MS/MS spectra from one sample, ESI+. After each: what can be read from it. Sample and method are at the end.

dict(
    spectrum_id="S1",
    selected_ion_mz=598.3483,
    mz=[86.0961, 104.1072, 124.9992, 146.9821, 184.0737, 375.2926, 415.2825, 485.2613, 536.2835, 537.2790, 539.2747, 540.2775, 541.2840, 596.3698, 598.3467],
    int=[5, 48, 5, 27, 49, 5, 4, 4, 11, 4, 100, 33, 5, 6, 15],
    annotation=["C5H12N+", "C5H14NO+", "", "C2H5NaO4P+", "", "", "", "", "", "", "C26H45NaO8P+ (C3H9N lost)", "", "", "", "precursor"]
)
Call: Likely formula C29H54NO8P ([M+Na]+, ion C29H54NNaO8P+). Likely class: Glycerophospholipids. Confidence 0.78. Eluted at 409 s.

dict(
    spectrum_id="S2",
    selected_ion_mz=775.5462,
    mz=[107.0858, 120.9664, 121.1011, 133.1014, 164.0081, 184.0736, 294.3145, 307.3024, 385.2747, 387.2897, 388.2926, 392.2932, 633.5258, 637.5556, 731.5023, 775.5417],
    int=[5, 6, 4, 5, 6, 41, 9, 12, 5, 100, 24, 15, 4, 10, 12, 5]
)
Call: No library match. No formula scored well. Small ions: 133.1014 C10H13+, 107.0858 C8H11+. Eluted at 569 s.

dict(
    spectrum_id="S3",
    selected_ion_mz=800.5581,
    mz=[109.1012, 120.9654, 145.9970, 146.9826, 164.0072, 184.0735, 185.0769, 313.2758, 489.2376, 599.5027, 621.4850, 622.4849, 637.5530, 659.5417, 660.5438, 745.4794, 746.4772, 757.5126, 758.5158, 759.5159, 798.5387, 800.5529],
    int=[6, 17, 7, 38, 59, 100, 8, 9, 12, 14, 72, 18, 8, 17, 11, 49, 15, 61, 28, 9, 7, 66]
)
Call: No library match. No formula scored well. Small ions: 109.1012 C8H13+. Eluted at 572 s.

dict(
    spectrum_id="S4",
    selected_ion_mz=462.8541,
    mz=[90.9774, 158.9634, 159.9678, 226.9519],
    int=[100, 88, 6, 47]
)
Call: Reads as salt cluster ion (C4H8O10Cl2Na6K+). Confidence 0.87. Eluted at 703 s.

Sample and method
Species: Kyphosus cinerascens
Acquired on: maXis
Preparation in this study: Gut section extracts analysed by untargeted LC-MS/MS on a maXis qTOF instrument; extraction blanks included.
Sample metadata: setting: wild-caught; treatment: wild diet; material: pyloric caeca
Dataset: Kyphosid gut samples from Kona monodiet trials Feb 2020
